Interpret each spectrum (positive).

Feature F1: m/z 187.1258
83.0860|24.0% [C6H11+] 88.0219|100.0% [C3H6NS+] 109.0765|5.3% [C6H9N2+]
141.8957|4.1% 142.0687|4.4% [C7H12NS+] 164.0153|20.1%
187.1280|29.4% [precursor]
ID: Tentatively 3-cyclohexyl-1,1-dimethylthiourea, CN(C)C(=S)NC1CCCCC1 or a related isomer (C9H18N2S, [M+H]+). Confidence 0.52. It comes off at 0.1 min.
Possible structures for C9H18N2S [M+H]+ (probability): 3-cyclohexyl-1,1-dimethylthiourea, CN(C)C(=S)NC1CCCCC1 0.43 | none of these 0.57

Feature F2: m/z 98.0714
54.0345|23.9% [C3H4N+] 57.0454|24.8% [C2H5N2+] 71.0609|3.3%
81.0452|100.0% [C4H5N2+] 98.0715|95.2% [precursor]
ID: Likely formula C4H7N3 ([M+H]+, ion C4H8N3+). Confidence 0.84. It comes off at 0.0 min.

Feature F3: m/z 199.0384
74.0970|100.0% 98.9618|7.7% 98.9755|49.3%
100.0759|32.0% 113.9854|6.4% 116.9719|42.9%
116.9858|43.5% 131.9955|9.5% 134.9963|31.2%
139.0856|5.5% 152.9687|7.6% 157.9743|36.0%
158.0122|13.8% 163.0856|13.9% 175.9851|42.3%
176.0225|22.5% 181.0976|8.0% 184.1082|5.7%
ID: Likely inorganic or metal-containing ion. Confidence 0.80. It comes off at 0.2 min.

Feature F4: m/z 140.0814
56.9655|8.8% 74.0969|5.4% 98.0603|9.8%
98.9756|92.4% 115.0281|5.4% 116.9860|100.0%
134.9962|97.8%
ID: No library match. No confident formula. Low-mass fragments fit 98.0603 C5H8NO+. It comes off at 0.0 min.

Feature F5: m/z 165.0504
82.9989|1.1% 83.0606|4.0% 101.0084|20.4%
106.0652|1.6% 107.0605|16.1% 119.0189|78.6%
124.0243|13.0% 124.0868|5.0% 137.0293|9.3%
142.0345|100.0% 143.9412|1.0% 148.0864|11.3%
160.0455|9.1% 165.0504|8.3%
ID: Reads as magnesium adduct ion (MgC6H9N2O2+). Confidence 0.51. It comes off at 0.3 min.

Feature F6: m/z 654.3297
57.0705|19.2% [C4H9+] 83.0495|19.2% [C5H7O+] 91.0546|4.0%
119.0854|2.1% 133.1012|1.7% 141.0695|4.0%
147.1164|25.9% [C11H15+] 151.0154|2.5% 159.0802|3.0%
161.1323|2.3% 163.0155|3.3% 175.0146|3.8%
206.2333|1.9% 206.2579|2.2% 227.0462|2.9%
239.0459|8.5% [C11H12O4P+] 260.9926|1.0% 295.1088|2.3%
337.0226|56.3% [C11H15O8P2+] 393.0853|25.5% [C15H23O8P2+] 413.0540|1.9%
469.1160|12.0% [C21H27O8P2+] 525.1789|41.6% [C25H35O8P2+] 581.1337|1.1%
581.2411|70.0% [C29H43O8P2+] 637.3039|100.0% [C33H51O8P2+]
ID: Tentatively CC(C)(C)c1ccc(OP2(=O)OCC3(CO2)COP(=O)(Oc2ccc(C(C)(C)C)cc2C(C)(C)C)OC3)c(C(C)(C)C)c1 (C33H50O8P2, [M+NH4]+). Confidence 0.65. It comes off at 0.7 min.
Possible structures for C33H50O8P2 [M+NH4]+ (probability): CC(C)(C)c1ccc(OP2(=O)OCC3(CO2)COP(=O)(Oc2ccc(C(C)(C)C)cc2C(C)(C)C)OC3)c(C(C)(C)C)c1 0.65 | none of these 0.35

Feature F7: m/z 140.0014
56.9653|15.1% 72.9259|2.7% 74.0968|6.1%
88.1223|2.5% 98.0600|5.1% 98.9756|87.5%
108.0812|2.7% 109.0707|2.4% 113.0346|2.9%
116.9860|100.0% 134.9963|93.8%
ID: Likely inorganic or metal-containing ion. Confidence 0.80. It comes off at 0.1 min.

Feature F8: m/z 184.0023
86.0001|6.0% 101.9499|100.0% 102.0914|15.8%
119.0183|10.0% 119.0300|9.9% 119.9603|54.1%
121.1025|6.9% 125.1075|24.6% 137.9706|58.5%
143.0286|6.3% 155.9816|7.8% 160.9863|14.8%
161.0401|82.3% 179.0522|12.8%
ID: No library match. No confident formula. It comes off at 0.5 min.

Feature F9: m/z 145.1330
59.0804|2.0% 60.0814|100.0% [C3H10N+] 61.0403|27.6%
62.0171|1.9% 62.9296|3.2% 86.0601|3.6%
103.0870|16.7% [C4H11N2O+] 121.9660|16.8% 139.8515|2.0%
145.1332|48.2% [precursor]
ID: Tentatively 1,3-Dipropan-2-ylurea, CC(C)NC(=O)NC(C)C or a related isomer (C7H16N2O, [M+H]+). Likely class: Organic carbonic acids and derivatives. Confidence 0.63. It comes off at 0.4 min.
Possible structures for C7H16N2O [M+H]+ (probability): 1,3-Dipropan-2-ylurea, CC(C)NC(=O)NC(C)C 0.40 | none of these 0.60

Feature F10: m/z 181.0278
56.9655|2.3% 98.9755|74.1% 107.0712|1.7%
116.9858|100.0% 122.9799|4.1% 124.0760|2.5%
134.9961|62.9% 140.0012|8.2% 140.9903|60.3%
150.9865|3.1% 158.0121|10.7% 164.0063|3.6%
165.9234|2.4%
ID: Reads as calcium adduct ion (CaC6H9N2O2+). Confidence 0.89. It comes off at 0.2 min.

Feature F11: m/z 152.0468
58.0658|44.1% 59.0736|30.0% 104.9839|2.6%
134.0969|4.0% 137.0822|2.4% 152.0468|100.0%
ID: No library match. No confident formula. It comes off at 0.4 min.

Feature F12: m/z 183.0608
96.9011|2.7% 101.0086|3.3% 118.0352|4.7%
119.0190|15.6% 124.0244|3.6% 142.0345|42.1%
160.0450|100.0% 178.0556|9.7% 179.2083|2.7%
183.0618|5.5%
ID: Reads as magnesium adduct ion (MgC6H11N2O3+). Confidence 0.91. It comes off at 0.4 min.

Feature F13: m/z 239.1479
54.8930|3.4% 80.9481|5.3% 89.0600|100.0% [C4H9O2+ (*CCOCCO)]
133.0852|39.1% [C6H13O3+ (*CCOCCOCCO)] 206.9621|30.0%
ID: [M+H]+ of C10H22O6, probably pentaethylene glycol, OCCOCCOCCOCCOCCO. Confidence 0.73. It comes off at 0.3 min.
Possible structures for C10H22O6 [M+H]+ (probability): pentaethylene glycol, OCCOCCOCCOCCOCCO 0.73 | none of these 0.27

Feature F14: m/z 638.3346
57.0705|39.7% [C4H9+] 83.0495|22.9% [C5H7O+] 141.0696|7.4% [C11H9+]
147.1165|26.5% [C11H15+] 148.1196|8.9% 159.0802|13.3% [C11H11O+]
175.0147|9.6% [C6H8O4P+] 215.1425|14.0% [C15H19O+] 223.0513|81.5% [C11H12O3P+]
239.0457|6.6% 241.0618|14.2% [C11H14O4P+] 271.2046|22.0% [C19H27O+]
279.1137|38.9% [C15H20O3P+] 297.1237|6.4% 335.1758|15.7% [C19H28O3P+]
337.0226|29.8% 338.0262|14.2% 393.0857|11.7%
394.0888|8.8% 397.0580|8.0% 453.1217|28.1% [C21H27O7P2+]
470.1198|6.4% 509.1843|54.0% [C25H35O7P2+] 525.1760|7.3%
526.1819|25.1% 565.2469|23.3% [C29H43O7P2+] 582.2449|38.8%
621.3092|100.0% [C33H51O7P2+]
ID: Likely formula C33H50O7P2 ([M+NH4]+, ion C33H54NO7P2+). Confidence 0.83. It comes off at 0.7 min.
Possible structures for C33H50O7P2 [M+NH4]+ (probability): CC(C)(C)c1ccc(OP2OCC3(CO2)COP(=O)(Oc2ccc(C(C)(C)C)cc2C(C)(C)C)OC3)c(C(C)(C)C)c1 0.54 | none of these 0.46

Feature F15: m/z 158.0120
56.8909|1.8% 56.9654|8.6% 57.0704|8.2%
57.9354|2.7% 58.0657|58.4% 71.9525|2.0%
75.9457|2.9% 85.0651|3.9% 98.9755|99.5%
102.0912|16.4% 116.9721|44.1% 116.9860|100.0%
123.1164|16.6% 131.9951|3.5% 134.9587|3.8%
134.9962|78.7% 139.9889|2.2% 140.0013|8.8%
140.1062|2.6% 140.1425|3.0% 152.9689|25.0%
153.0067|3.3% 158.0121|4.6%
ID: Likely inorganic or metal-containing ion. Confidence 0.80. It comes off at 0.1 min.

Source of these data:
Organism: Homo sapiens
Acquired on: Q-Exactive HF
Time: before training
Treatment: before mindfulness training (control)
Project: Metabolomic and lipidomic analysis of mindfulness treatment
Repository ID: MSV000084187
